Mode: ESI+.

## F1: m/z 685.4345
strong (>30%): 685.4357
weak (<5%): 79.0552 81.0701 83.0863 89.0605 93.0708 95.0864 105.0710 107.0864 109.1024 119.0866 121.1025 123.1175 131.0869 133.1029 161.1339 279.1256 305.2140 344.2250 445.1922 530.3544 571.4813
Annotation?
Composition C42H63NaO4P+; not identified further. Another ion of the same compound would help confirm this. Elutes at 5.8 min.

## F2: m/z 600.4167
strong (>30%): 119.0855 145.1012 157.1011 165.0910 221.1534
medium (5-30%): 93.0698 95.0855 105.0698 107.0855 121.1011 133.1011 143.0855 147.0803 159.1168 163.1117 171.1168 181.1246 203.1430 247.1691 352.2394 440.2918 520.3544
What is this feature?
Best ion formula, uncertain: C40H55O4+. The selected precursor is its M+1 isotope peak. Elutes at 5.8 min.

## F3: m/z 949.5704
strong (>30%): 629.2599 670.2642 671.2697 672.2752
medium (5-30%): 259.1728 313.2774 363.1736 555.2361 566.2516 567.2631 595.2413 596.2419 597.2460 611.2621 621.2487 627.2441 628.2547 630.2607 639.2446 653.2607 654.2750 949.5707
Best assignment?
Unknown. Elutes at 5.8 min.

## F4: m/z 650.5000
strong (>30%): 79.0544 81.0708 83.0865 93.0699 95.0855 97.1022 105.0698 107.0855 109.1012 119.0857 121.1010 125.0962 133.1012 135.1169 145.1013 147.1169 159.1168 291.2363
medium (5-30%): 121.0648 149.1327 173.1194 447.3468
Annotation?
Ranked ion formulas (unconfirmed): C38H68NO7+ 0.60. Under C38H68NO7+: fragments: 447.3468 C28H47O4+, 159.1168 C12H15+, 149.1327 C11H17+, 147.1169 C11H15+, 145.1013 C11H13+, 135.1169 C10H15+, 133.1012 C10H13+, 125.0962 C8H13O+, 121.1010 C9H13+, 121.0648 C8H9O+, 119.0857 C9H11+, 109.1012 C8H13+, 107.0855 C8H11+, 105.0698 C8H9+, 97.1022 C7H13+, 95.0855 C7H11+, 93.0699 C7H9+, 83.0865 C6H11+, 81.0708 C6H9+, 79.0544 C6H7+. Elutes at 5.8 min.

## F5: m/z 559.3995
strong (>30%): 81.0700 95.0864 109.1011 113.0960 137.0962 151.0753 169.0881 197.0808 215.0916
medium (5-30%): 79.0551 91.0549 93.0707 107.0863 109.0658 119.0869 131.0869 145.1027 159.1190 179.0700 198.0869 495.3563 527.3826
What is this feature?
Best ion formula, uncertain: C32H56NaO6+. Another ion of the same compound would help confirm this. Elutes at 5.9 min.
Fragment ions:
- 215.0916: C10H15O5+
- 197.0808: C10H13O4+
- 179.0700: C10H11O3+
- 151.0753: C9H11O2+
- 137.0962: C9H13O+
- 113.0960: C7H13O+
- 109.1011: C8H13+
- 109.0658: C7H9O+
- 107.0863: C8H11+
- 95.0864: C7H11+
- 93.0707: C7H9+
- 91.0549: C7H7+
- 81.0700: C6H9+
- 79.0551: C6H7+

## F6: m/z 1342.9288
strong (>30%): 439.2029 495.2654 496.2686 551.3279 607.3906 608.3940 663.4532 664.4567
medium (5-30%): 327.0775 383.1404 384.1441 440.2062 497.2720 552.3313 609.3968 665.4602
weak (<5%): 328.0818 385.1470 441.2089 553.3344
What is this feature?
Best ion formula, uncertain: C84H130NO8P2+. Another ion of the same compound would help confirm this. Much of the strong signal is not assigned to this ion. Elutes at 5.9 min.

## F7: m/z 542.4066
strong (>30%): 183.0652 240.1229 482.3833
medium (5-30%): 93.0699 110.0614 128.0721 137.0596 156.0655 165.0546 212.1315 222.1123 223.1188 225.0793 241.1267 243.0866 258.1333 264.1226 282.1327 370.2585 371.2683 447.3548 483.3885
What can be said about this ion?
Best ion formula, uncertain: C30H56NO7+. The call may need more than this one scan. Elutes at 5.9 min.
Fragment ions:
- 482.3833: C28H52NO5+ (loss of C2H4O2)
- 370.2585: C20H36NO5+
- 282.1327: C14H20NO5+
- 264.1226: C14H18NO4+
- 258.1333: C12H20NO5+
- 243.0866: C11H15O6+
- 240.1229: C12H18NO4+
- 223.1188: C9H19O6+
- 222.1123: C12H16NO3+
- 183.0652: C9H11O4+
- 165.0546: C9H9O3+
- 156.0655: C7H10NO3+
- 137.0596: C8H9O2+
- 93.0699: C7H9+

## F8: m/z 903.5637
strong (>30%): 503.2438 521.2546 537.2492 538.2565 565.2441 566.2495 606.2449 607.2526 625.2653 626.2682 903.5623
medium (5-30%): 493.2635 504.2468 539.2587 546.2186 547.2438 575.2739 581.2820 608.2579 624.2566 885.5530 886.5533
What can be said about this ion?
Best ion formula, uncertain: C55H75N4O7+. This scan alone may not settle the call. Elutes at 5.9 min.
Fragment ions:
- 903.5623: C55H75N4O7+ precursor
- 885.5530: C55H73N4O6+ (loss of H2O)
- 625.2653: C35H37N4O7+
- 624.2566: C35H36N4O7+•
- 607.2526: C35H35N4O6+
- 606.2449: C37H36NO7+
- 575.2739: C33H39N2O7+
- 565.2441: C33H33N4O5+
- 547.2438: C31H35N2O7+
- 537.2492: C32H33N4O4+
Possible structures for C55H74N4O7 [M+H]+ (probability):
- C=Cc1c(C)c2cc3nc(c4c5nc(cc6[nH]c(cc1[nH]2)c(C)c6CC)C(C)=C5C(=O)OC4(O)C(=O)OC)C(CCC(=O)OCC=C(C)CCCC(C)CCCC(C)CCCC(C)C)C3C 0.10
- none of these 0.90

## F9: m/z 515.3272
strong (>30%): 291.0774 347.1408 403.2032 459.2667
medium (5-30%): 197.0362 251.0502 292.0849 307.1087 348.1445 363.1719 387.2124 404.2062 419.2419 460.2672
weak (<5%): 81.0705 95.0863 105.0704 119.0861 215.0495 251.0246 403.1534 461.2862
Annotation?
Likely formula C31H47O4P ([M+H]+, ion C31H48O4P+). Elutes at 5.9 min.
Fragment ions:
- 459.2667: C27H40O4P+ (loss of C4H8)
- 403.2032: C23H32O4P+
- 363.1719: C20H28O4P+
- 347.1408: C19H24O4P+
- 307.1087: C16H20O4P+
- 291.0774: C15H16O4P+
- 197.0362: C9H10O3P+
Possible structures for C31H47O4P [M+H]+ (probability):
- CC(=O)CP(=O)(Oc1ccc(C(C)(C)C)cc1C(C)(C)C)Oc1ccc(C(C)(C)C)cc1C(C)(C)C (in silico) 0.06
- CC(C)(C)c1cc2c(c(C(C)(C)C)c1)OP(=O)(O)Oc1c(cc(C(C)(C)C)cc1C(C)(C)C)CCC2 0.06
- none of these 0.88

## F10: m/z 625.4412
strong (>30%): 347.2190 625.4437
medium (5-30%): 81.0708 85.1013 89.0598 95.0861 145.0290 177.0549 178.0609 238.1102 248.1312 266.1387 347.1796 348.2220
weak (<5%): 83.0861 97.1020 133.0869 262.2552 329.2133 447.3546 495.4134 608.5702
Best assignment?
Best ion formula, uncertain: C37H62NaO6+. This scan alone may not settle the call. Elutes at 5.9 min.
Fragment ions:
- 625.4437: C37H62NaO6+ precursor
- 347.2190: C19H32NaO4+
- 329.2133: C21H29O3+
- 177.0549: C10H9O3+
- 145.0290: C9H5O2+
- 95.0861: C7H11+
- 85.1013: C6H13+
- 83.0861: C6H11+
- 81.0708: C6H9+

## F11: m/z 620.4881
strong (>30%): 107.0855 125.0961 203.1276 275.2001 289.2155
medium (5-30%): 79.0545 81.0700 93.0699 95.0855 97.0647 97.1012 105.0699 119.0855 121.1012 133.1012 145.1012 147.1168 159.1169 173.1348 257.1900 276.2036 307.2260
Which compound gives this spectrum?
Best ion formula, uncertain: C37H66NO6+. Elutes at 5.9 min.
Fragment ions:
- 307.2260: C19H31O3+
- 289.2155: C19H29O2+
- 275.2001: C18H27O2+
- 257.1900: C18H25O+
- 203.1276: C10H19O4+
- 159.1169: C12H15+
- 147.1168: C11H15+
- 145.1012: C11H13+
- 133.1012: C10H13+
- 125.0961: C8H13O+
- 121.1012: C9H13+
- 119.0855: C9H11+
- 107.0855: C8H11+
- 105.0699: C8H9+
- 97.1012: C7H13+
- 97.0647: C6H9O+
- 95.0855: C7H11+
- 93.0699: C7H9+
- 81.0700: C6H9+
- 79.0545: C6H7+

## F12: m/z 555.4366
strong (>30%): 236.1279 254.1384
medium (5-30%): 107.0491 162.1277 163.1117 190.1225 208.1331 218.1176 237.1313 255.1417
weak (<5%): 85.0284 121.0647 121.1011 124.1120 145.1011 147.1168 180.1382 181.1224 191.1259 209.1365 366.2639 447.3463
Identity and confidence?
Best ion formula, uncertain: C31H59N2O6+. Elutes at 5.9 min.
Fragment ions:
- 254.1384: C13H20NO4+
- 236.1279: C13H18NO3+
- 218.1176: C13H16NO2+
- 208.1331: C12H18NO2+
- 190.1225: C12H16NO+
- 163.1117: C11H15O+
- 162.1277: C11H16N+
- 107.0491: C7H7O+

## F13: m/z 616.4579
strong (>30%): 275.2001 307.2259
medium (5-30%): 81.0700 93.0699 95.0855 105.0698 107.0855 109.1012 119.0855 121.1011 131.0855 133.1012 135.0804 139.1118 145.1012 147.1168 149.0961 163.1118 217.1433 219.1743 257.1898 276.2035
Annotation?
Ranked ion formulas (unconfirmed): C37H62NO6+ 0.52. Under C37H62NO6+: peaks explained: 307.2259 C19H31O3+, 275.2001 C18H27O2+, 257.1898 C18H25O+, 219.1743 C15H23O+, 217.1433 C11H21O4+, 163.1118 C11H15O+, 149.0961 C10H13O+, 147.1168 C11H15+, 145.1012 C11H13+, 139.1118 C9H15O+, 135.0804 C9H11O+, 133.1012 C10H13+, 131.0855 C10H11+, 121.1011 C9H13+, 119.0855 C9H11+, 109.1012 C8H13+, 107.0855 C8H11+, 105.0698 C8H9+, 95.0855 C7H11+, 93.0699 C7H9+, 81.0700 C6H9+. Elutes at 5.9 min.

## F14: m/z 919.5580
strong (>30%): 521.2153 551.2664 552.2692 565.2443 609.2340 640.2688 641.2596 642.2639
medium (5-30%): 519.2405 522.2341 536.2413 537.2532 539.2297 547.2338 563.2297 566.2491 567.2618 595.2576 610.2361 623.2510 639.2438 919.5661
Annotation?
Best ion formula, uncertain: C55H75N4O8+. Elutes at 5.9 min.
Fragment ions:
- 919.5661: C55H75N4O8+ precursor
- 641.2596: C35H37N4O8+
- 640.2688: C36H38N3O8+
- 639.2438: C35H35N4O8+
- 623.2510: C35H35N4O7+
- 609.2340: C34H33N4O7+
- 595.2576: C34H35N4O6+
- 567.2618: C33H35N4O5+
- 565.2443: C33H33N4O5+
- 563.2297: C33H31N4O5+
- 552.2692: C30H38N3O7+
- 539.2297: C31H31N4O5+
- 537.2532: C34H35NO5+•
- 522.2341: C29H34N2O7+•

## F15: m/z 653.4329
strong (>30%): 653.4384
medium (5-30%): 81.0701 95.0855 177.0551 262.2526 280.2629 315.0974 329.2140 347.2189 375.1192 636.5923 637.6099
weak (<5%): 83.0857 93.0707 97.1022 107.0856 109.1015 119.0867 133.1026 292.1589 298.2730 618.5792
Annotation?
Fragments with one fitting formula: 109.1015 C8H13+, 107.0856 C8H11+, 97.1022 C7H13+, 95.0855 C7H11+, 93.0707 C7H9+, 83.0857 C6H11+, 81.0701 C6H9+. Elutes at 5.9 min.

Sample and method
Source: Zea mays with Bacillus subtilis
MS platform: Q-Exactive
Preparation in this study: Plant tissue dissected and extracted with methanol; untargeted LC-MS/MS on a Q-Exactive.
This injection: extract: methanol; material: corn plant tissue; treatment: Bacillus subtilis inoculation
Title: Corn-Bacillus Interaction V
Tags: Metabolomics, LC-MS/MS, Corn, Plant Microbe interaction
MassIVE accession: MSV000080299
